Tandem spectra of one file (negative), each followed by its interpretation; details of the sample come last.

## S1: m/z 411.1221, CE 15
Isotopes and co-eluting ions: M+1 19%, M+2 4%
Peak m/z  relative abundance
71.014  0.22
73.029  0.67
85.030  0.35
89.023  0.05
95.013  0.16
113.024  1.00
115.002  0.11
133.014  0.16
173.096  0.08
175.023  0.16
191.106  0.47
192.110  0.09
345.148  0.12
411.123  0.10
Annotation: Tentative formulas, best first: C18H23N2O7S- 0.41. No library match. Observed at 263 s.

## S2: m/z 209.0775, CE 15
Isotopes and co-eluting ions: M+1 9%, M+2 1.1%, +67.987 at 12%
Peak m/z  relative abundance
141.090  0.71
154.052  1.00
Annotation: The ion is C9H14NaO4-. This ion alone may not settle the call. Some main peaks are unassigned, so the spectrum may be mixed. Observed at 264 s.

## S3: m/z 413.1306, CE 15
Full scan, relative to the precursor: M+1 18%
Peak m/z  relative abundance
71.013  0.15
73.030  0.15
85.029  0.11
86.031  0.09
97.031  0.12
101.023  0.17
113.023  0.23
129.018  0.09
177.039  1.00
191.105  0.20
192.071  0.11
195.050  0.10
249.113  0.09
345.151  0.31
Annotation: Ion formula probably C15H25O13-. Estimated probability 0.60. Observed at 268 s.
Peak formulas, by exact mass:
- 71.013 = C3H3O2-
- 73.030 = C3H5O2-
- 85.029 = C4H5O2-
- 97.031 = C5H5O2-
- 101.023 = C4H5O3-
- 177.039 = C6H9O6-
- 195.050 = C6H11O7-
- 249.113 = C14H17O4-

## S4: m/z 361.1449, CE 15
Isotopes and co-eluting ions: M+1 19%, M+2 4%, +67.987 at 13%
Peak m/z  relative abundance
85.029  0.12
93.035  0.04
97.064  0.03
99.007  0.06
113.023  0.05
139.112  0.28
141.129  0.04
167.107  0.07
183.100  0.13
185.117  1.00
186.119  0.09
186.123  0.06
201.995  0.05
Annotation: Formula: undetermined. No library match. Observed at 272 s.

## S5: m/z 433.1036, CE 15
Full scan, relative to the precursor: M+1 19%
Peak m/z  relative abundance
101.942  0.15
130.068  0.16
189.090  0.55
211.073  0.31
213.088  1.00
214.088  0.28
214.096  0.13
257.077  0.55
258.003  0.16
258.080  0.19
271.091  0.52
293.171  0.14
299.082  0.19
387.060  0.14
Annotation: Tentative formulas, best first: C15H21N4O9S- 0.12. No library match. Observed at 272 s.

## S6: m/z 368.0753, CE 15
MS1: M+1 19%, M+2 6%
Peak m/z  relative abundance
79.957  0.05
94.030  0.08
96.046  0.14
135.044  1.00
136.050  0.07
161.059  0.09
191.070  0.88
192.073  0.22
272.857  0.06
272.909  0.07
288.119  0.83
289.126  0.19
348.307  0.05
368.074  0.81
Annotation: Mass differences fit SO3 to 288.119. Tentative formulas, best first: C15H18N3O4S2- 0.12. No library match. Observed at 275 s.

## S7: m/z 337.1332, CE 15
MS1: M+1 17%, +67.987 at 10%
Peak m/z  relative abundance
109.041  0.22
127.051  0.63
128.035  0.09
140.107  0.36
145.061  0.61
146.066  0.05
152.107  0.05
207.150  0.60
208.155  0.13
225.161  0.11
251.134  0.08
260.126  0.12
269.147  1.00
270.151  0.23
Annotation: Formula: undetermined. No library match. Observed at 280 s.

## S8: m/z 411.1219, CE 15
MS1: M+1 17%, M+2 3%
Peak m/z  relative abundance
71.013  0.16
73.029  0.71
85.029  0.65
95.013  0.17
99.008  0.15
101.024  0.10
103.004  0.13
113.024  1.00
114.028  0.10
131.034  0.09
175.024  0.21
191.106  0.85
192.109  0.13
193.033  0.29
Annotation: Formula: undetermined. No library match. Observed at 287 s.

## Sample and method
MS platform: Waters SYNAPT G2-S
